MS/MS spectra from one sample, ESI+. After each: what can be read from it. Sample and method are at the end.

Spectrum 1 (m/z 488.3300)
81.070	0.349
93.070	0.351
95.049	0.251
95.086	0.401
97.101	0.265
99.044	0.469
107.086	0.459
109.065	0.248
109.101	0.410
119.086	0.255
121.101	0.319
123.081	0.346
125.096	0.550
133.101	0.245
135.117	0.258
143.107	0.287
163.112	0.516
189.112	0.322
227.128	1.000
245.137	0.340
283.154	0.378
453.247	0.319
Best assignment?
Small ions: 135.117 C10H15+, 133.101 C10H13+, 121.101 C9H13+, 119.086 C9H11+, 109.101 C8H13+, 107.086 C8H11+, 97.101 C7H13+, 95.086 C7H11+, 93.070 C7H9+, 81.070 C6H9+. RT = 3.3 min

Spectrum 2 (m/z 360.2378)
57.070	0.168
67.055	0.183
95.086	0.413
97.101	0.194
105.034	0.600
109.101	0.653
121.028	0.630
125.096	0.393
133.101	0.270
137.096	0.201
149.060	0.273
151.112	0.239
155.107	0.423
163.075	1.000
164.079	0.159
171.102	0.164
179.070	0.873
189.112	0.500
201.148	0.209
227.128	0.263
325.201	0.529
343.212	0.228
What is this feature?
Best ion formula, uncertain: C18H34NO6+. (p = 0.57). RT = 3.8 min.
Peaks: 343.212: C18H31O6+ (loss of NH3); 325.201: C18H29O5+ (loss of H2O + NH3); 227.128: C12H19O4+ (loss of C6H15NO2); 201.148: C11H21O3+ (loss of C7H13NO3); 189.112: C9H17O4+ (loss of C9H17NO2); 179.070: C10H11O3+ (loss of C8H23NO3); 171.102: C9H15O3+ (loss of C9H19NO3); 163.075: C10H11O2+ (loss of C8H23NO4); 155.107: C9H15O2+; 151.112: C10H15O+; 149.060: C9H9O2+; 137.096: C9H13O+; 133.101: C10H13+; 125.096: C8H13O+; 121.028: C7H5O2+; 109.101: C8H13+; 105.034: C7H5O+; 97.101: C7H13+; 95.086: C7H11+; 67.055: C5H7+; 57.070: C4H9+

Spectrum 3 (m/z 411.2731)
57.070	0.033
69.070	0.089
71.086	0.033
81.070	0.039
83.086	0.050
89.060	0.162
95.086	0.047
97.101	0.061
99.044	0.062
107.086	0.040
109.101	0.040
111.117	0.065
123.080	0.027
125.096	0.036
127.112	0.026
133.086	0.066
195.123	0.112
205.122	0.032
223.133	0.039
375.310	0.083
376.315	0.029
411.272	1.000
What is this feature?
Best ion formula, uncertain: C23H39O6+. This ion alone may not settle the call. (p = 0.70). RT = 3.5 min.
Peaks: 411.272: precursor; 223.133: C13H19O3+ (loss of C10H20O3); 205.122: C13H17O2+; 195.123: C8H19O5+; 127.112: C8H15O+; 125.096: C8H13O+; 123.080: C8H11O+; 111.117: C8H15+; 109.101: C8H13+; 107.086: C8H11+; 99.044: C5H7O2+; 97.101: C7H13+; 95.086: C7H11+; 83.086: C6H11+; 81.070: C6H9+; 71.086: C5H11+; 69.070: C5H9+; 57.070: C4H9+

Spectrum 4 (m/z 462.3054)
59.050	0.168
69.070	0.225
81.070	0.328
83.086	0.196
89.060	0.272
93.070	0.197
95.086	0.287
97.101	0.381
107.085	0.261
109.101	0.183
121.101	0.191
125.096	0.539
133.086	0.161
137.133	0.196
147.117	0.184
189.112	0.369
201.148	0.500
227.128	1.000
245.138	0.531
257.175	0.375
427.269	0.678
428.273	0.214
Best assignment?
Likely formula C23H40O8 ([M+NH4]+, ion C23H44NO8+). (p = 0.76). RT = 3.5 min.
Peaks: 427.269: C23H39O7+ (loss of H2O + NH3); 257.175: C14H25O4+; 245.138: C12H21O5+; 227.128: C12H19O4+; 201.148: C11H21O3+; 189.112: C9H17O4+; 147.117: C11H15+; 137.133: C10H17+; 133.086: C6H13O3+; 125.096: C8H13O+; 121.101: C9H13+; 109.101: C8H13+; 107.085: C8H11+; 97.101: C7H13+; 95.086: C7H11+; 93.070: C7H9+; 89.060: C4H9O2+; 83.086: C6H11+; 81.070: C6H9+; 69.070: C5H9+; 59.050: C3H7O+

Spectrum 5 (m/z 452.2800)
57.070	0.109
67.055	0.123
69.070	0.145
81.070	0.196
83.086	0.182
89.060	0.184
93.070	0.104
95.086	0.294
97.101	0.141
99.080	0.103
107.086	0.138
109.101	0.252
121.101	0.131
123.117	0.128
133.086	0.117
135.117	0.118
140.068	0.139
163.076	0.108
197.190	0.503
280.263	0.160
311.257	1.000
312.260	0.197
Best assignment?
Best ion formula, uncertain: C21H43NO7P+. This scan alone may not settle the call. (p = 0.73). RT = 3.7 min.
Peaks: 311.257: C19H35O3+ (loss of C2H8NO4P); 280.263: C18H34NO+ (loss of C3H9O6P); 197.190: C13H25O+; 163.076: C10H11O2+; 135.117: C10H15+; 133.086: C6H13O3+; 123.117: C9H15+; 121.101: C9H13+; 109.101: C8H13+; 107.086: C8H11+; 99.080: C6H11O+; 97.101: C7H13+; 95.086: C7H11+; 93.070: C7H9+; 89.060: C4H9O2+; 83.086: C6H11+; 81.070: C6H9+; 69.070: C5H9+; 67.055: C5H7+; 57.070: C4H9+

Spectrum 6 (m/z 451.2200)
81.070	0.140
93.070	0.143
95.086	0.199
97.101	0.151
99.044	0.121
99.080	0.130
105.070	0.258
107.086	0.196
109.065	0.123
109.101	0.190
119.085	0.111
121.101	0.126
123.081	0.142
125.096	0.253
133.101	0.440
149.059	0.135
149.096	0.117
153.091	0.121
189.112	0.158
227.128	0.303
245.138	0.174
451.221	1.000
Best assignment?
Candidate ion formulas, none certain: C20H35O11+ (100% of fragment height). Small ions: 133.101 C10H13+, 121.101 C9H13+, 119.085 C9H11+, 109.101 C8H13+, 107.086 C8H11+, 105.070 C8H9+, 97.101 C7H13+, 95.086 C7H11+, 93.070 C7H9+, 81.070 C6H9+. RT = 3.3 min

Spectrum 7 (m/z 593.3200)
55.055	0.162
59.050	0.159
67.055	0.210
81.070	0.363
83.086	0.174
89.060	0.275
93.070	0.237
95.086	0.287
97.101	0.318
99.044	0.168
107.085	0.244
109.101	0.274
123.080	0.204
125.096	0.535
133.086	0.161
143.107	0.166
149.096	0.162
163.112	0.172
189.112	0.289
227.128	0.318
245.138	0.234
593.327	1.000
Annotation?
Small ions: 109.101 C8H13+, 107.085 C8H11+, 97.101 C7H13+, 95.086 C7H11+, 93.070 C7H9+, 89.060 C4H9O2+, 83.086 C6H11+, 81.070 C6H9+, 67.055 C5H7+, 59.050 C3H7O+, 55.055 C4H7+. Often a marker: 89.060 (polyethylene glycol unit); isomers are possible. RT = 3.8 min

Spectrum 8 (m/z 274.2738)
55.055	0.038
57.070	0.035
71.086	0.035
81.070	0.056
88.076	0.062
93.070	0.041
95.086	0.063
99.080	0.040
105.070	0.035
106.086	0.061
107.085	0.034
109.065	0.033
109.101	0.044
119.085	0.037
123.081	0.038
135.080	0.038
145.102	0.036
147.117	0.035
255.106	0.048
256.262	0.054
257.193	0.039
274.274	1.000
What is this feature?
Best ion formula, uncertain: C16H36NO2+. (p = 0.86). RT = 3.3 min.
Ranked candidates: Palmitic acid, CCCCCCCCCCCCCCCC(=O)O as [M+NH4]+ (0.22); Lauryldiethanolamine, CCCCCCCCCCCCN(CCO)CCO as [M+H]+ (0.04); other (0.74)
Peaks: 274.274: precursor; 256.262: C16H34NO+ (loss of H2O); 109.101: C8H13+ (loss of C8H23NO2); 107.085: C8H11+ (loss of C8H25NO2); 106.086: C4H12NO2+ (loss of C12H24); 99.080: C6H11O+ (loss of C10H25NO); 95.086: C7H11+ (loss of C9H25NO2); 93.070: C7H9+ (loss of C9H27NO2); 88.076: C4H10NO+ (loss of C12H26O); 81.070: C6H9+ (loss of C10H27NO2); 71.086: C5H11+; 57.070: C4H9+; 55.055: C4H7+

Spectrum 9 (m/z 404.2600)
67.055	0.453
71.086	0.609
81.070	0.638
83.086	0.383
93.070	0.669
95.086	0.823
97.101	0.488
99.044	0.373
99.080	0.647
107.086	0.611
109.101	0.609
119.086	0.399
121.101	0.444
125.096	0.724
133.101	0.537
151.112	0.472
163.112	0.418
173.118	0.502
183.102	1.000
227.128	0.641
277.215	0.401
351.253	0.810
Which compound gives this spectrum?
Small ions: 133.101 C10H13+, 121.101 C9H13+, 119.086 C9H11+, 109.101 C8H13+, 107.086 C8H11+, 97.101 C7H13+, 95.086 C7H11+, 93.070 C7H9+, 83.086 C6H11+, 81.070 C6H9+, 71.086 C5H11+, 67.055 C5H7+. RT = 3.3 min

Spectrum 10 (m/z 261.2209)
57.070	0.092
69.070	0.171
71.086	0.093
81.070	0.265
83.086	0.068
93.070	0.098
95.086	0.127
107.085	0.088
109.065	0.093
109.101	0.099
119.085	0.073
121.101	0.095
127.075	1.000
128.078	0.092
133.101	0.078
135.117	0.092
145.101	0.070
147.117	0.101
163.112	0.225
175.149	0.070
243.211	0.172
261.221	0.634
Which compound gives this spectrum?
Composition C18H29O+; not identified further. (p = 1.00). RT = 3.5 min.
Peaks: 261.221: precursor; 243.211: C18H27+ (loss of H2O); 175.149: C13H19+ (loss of C5H10O); 163.112: C11H15O+ (loss of C7H14); 147.117: C11H15+ (loss of C7H14O); 145.101: C11H13+ (loss of C7H16O); 135.117: C10H15+ (loss of C8H14O); 133.101: C10H13+ (loss of C8H16O); 121.101: C9H13+ (loss of C9H16O); 119.085: C9H11+ (loss of C9H18O); 109.101: C8H13+ (loss of C10H16O); 109.065: C7H9O+ (loss of C11H20); 107.085: C8H11+ (loss of C10H18O); 95.086: C7H11+ (loss of C11H18O); 93.070: C7H9+ (loss of C11H20O); 83.086: C6H11+ (loss of C12H18O); 81.070: C6H9+ (loss of C12H20O); 71.086: C5H11+ (loss of C13H18O); 69.070: C5H9+ (loss of C13H20O); 57.070: C4H9+

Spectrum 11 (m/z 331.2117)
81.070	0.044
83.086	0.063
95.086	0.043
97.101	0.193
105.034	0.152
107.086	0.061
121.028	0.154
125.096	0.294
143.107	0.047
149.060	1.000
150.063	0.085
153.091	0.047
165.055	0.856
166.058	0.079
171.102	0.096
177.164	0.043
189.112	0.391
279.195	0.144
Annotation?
Likely formula C17H30O6 ([M+H]+, ion C17H31O6+). (p = 0.74). RT = 3.4 min.
Peaks: 189.112: C9H17O4+ (loss of C8H14O2); 177.164: C13H21+ (loss of C4H10O6); 171.102: C9H15O3+ (loss of C8H16O3); 165.055: C9H9O3+ (loss of C8H22O3); 153.091: C9H13O2+ (loss of C8H18O4); 149.060: C9H9O2+ (loss of C8H22O4); 143.107: C8H15O2+ (loss of C9H16O4); 125.096: C8H13O+; 121.028: C7H5O2+; 107.086: C8H11+; 105.034: C7H5O+; 97.101: C7H13+; 95.086: C7H11+; 83.086: C6H11+; 81.070: C6H9+

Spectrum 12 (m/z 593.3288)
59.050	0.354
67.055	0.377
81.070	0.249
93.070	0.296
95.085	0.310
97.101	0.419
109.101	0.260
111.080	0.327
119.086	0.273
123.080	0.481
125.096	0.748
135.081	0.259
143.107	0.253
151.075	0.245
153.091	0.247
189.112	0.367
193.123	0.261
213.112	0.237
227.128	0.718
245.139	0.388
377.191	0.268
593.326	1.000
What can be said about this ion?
Candidate ion formulas, none certain: C32H49O10+ (96% of fragment height). Small ions: 119.086 C9H11+, 109.101 C8H13+, 97.101 C7H13+, 95.085 C7H11+, 93.070 C7H9+, 81.070 C6H9+, 67.055 C5H7+, 59.050 C3H7O+. RT = 3.3 min

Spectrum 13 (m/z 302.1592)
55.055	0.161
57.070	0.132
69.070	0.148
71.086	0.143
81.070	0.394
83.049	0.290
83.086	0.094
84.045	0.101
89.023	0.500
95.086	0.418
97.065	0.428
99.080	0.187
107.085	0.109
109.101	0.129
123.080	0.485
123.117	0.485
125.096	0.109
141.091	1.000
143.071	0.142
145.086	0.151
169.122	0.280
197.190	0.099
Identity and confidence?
Best ion formula, uncertain: C14H24NO6+. (p = 0.78). RT = 3.8 min.
Peaks: 169.122: C10H17O2+ (loss of C4H7NO4); 145.086: C7H13O3+ (loss of C7H11NO3); 143.071: C7H11O3+ (loss of C7H13NO3); 141.091: C8H13O2+ (loss of C6H11NO4); 125.096: C8H13O+ (loss of C6H11NO5); 123.117: C9H15+ (loss of C5H9NO6); 123.080: C8H11O+ (loss of C6H13NO5); 109.101: C8H13+ (loss of C6H11NO6); 107.085: C8H11+ (loss of C6H13NO6); 99.080: C6H11O+; 97.065: C6H9O+; 95.086: C7H11+; 89.023: C3H5O3+; 83.086: C6H11+; 83.049: C5H7O+; 81.070: C6H9+; 71.086: C5H11+; 69.070: C5H9+; 57.070: C4H9+; 55.055: C4H7+

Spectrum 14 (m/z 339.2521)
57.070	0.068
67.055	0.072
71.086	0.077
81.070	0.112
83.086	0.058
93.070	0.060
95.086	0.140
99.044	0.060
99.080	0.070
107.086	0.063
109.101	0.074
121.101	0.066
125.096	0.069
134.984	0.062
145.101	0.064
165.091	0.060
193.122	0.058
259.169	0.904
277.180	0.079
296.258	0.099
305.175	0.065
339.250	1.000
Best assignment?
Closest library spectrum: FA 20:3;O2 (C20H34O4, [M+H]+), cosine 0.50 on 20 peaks; too weak to name it. Candidate ion formulas, none certain: C20H35O4+ (87% of fragment height). If right, neutral C20H34O4, [M+H]+. Assuming C20H35O4+: peaks explained: 277.180 C17H25O3+, 259.169 C17H23O2+, 193.122 C12H17O2+, 165.091 C10H13O2+, 145.101 C11H13+, 125.096 C8H13O+, 121.101 C9H13+, 109.101 C8H13+, 107.086 C8H11+, 99.080 C6H11O+, 99.044 C5H7O2+, 95.086 C7H11+, 93.070 C7H9+, 83.086 C6H11+, 81.070 C6H9+, 71.086 C5H11+, 67.055 C5H7+, 57.070 C4H9+. RT = 3.8 min

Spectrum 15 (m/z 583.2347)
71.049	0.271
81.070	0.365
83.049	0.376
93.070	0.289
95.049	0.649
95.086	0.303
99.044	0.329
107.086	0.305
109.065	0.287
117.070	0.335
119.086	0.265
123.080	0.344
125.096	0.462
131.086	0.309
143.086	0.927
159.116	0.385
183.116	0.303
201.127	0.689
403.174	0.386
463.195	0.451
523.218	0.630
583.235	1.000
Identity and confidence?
Likely formula C26H40O13 ([M+Na]+, ion C26H40NaO13+). This ion alone may not settle the call. (p = 0.81). RT = 3.3 min.
Peaks: 583.235: precursor; 403.174: C20H28NaO7+ (loss of C6H12O6); 201.127: C14H17O+; 183.116: C14H15+; 159.116: C12H15+; 143.086: C11H11+; 131.086: C10H11+; 125.096: C8H13O+; 123.080: C8H11O+; 119.086: C9H11+; 117.070: C9H9+; 109.065: C7H9O+; 107.086: C8H11+; 99.044: C5H7O2+; 95.086: C7H11+; 95.049: C6H7O+; 93.070: C7H9+; 83.049: C5H7O+; 81.070: C6H9+; 71.049: C4H7O+

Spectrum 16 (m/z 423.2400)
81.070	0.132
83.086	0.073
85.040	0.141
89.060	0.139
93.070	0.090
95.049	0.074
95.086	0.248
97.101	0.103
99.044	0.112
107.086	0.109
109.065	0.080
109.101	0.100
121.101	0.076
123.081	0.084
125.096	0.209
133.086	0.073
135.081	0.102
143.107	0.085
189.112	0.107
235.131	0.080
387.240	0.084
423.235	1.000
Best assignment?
Small ions: 121.101 C9H13+, 109.101 C8H13+, 107.086 C8H11+, 97.101 C7H13+, 95.086 C7H11+, 93.070 C7H9+, 89.060 C4H9O2+, 85.040 C3H5N2O+, 83.086 C6H11+, 81.070 C6H9+. Often a marker: 89.060 (polyethylene glycol unit); isomers are possible. RT = 3.2 min

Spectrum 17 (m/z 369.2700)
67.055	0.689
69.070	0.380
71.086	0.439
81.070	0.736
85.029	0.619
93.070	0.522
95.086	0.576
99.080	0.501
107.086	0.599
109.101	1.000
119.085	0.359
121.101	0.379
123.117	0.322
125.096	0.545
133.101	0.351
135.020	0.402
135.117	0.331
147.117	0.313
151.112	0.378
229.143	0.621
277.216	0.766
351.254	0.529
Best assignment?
Small ions: 147.117 C11H15+, 135.117 C10H15+, 133.101 C10H13+, 123.117 C9H15+, 121.101 C9H13+, 119.085 C9H11+, 109.101 C8H13+, 107.086 C8H11+, 95.086 C7H11+, 93.070 C7H9+, 85.029 C4H5O2+, 81.070 C6H9+, 71.086 C5H11+, 69.070 C5H9+, 67.055 C5H7+. RT = 3.5 min

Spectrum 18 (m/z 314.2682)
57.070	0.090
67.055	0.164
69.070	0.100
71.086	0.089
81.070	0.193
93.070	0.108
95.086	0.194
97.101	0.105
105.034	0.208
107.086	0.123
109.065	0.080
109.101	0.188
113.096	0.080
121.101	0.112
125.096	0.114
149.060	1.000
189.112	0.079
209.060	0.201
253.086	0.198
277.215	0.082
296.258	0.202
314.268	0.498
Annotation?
Composition C18H36NO3+; not identified further. (p = 0.95). RT = 3.2 min.
Ranked candidates for C18H35NO3 [M+H]+: Prosopinine, CCC(=O)CCCCCCCCCC1CCC(O)C(CO)N1 (0.07); other (0.93)
Peaks: 314.268: precursor; 296.258: C18H34NO2+ (loss of H2O); 125.096: C8H13O+ (loss of C10H23NO2); 121.101: C9H13+ (loss of C9H23NO3); 113.096: C7H13O+; 109.101: C8H13+; 109.065: C7H9O+; 107.086: C8H11+; 105.034: C7H5O+; 97.101: C7H13+; 95.086: C7H11+; 93.070: C7H9+; 81.070: C6H9+; 71.086: C5H11+; 69.070: C5H9+; 67.055: C5H7+; 57.070: C4H9+

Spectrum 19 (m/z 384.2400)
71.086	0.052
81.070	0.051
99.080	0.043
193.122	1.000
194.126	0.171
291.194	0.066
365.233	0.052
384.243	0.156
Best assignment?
Best ion formula, uncertain: C20H34NO6+. This scan alone may not settle the call. (p = 0.68). RT = 3.8 min.
Peaks: 291.194: C18H27O3+ (loss of C2H7NO3); 193.122: C12H17O2+ (loss of C8H17NO4); 99.080: C6H11O+; 81.070: C6H9+; 71.086: C5H11+

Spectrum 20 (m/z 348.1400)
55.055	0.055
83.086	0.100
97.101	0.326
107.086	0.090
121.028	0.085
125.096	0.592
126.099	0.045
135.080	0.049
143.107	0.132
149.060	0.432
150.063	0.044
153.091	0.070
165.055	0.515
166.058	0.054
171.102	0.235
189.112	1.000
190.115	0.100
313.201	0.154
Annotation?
Candidate ion formulas, none certain: C13H22N3O8+ (88% of fragment height). Small ions: 107.086 C8H11+, 97.101 C7H13+, 83.086 C6H11+, 55.055 C4H7+. RT = 3.3 min

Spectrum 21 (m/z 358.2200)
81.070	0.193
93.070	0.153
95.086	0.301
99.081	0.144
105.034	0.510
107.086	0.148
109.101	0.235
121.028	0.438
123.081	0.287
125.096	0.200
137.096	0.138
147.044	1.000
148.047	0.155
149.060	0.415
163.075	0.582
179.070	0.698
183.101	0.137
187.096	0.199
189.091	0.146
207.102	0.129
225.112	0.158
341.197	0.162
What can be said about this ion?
Best ion formula, uncertain: C18H32NO6+. This ion alone may not settle the call. (p = 0.53). RT = 3.6 min.
Peaks: 341.197: C18H29O6+ (loss of NH3); 225.112: C12H17O4+ (loss of C6H15NO2); 189.091: C12H13O2+ (loss of C6H19NO4); 187.096: C9H15O4+ (loss of C9H17NO2); 183.101: C10H15O3+ (loss of C8H17NO3); 179.070: C10H11O3+ (loss of C8H21NO3); 163.075: C10H11O2+ (loss of C8H21NO4); 149.060: C9H9O2+; 147.044: C9H7O2+; 137.096: C9H13O+; 125.096: C8H13O+; 123.081: C8H11O+; 121.028: C7H5O2+; 109.101: C8H13+; 107.086: C8H11+; 105.034: C7H5O+; 99.081: C6H11O+; 95.086: C7H11+; 93.070: C7H9+; 81.070: C6H9+

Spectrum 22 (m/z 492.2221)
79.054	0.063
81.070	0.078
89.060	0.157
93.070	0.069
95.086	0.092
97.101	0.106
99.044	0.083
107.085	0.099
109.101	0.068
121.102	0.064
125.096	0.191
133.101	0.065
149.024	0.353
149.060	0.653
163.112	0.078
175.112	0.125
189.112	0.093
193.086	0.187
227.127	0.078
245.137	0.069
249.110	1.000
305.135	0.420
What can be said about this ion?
Likely formula C25H30O9 ([M+NH4]+, ion C25H34NO9+). This scan alone may not settle the call. (p = 0.76). RT = 3.3 min.
Peaks: 227.127: C12H19O4+; 193.086: C11H13O3+; 189.112: C9H17O4+; 175.112: C12H15O+; 163.112: C11H15O+; 149.060: C9H9O2+; 149.024: C8H5O3+; 133.101: C10H13+; 125.096: C8H13O+; 121.102: C9H13+; 109.101: C8H13+; 107.085: C8H11+; 99.044: C5H7O2+; 97.101: C7H13+; 95.086: C7H11+; 93.070: C7H9+; 89.060: C4H9O2+; 81.070: C6H9+; 79.054: C6H7+

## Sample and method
Organism: Homo sapiens
MS platform: Q Exactive
Study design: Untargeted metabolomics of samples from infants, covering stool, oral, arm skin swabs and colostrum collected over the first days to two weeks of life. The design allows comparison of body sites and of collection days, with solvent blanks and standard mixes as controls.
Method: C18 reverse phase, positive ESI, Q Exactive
Extract: ethanol-water (9:1)
Material: oral cavity swab
Time: day 8
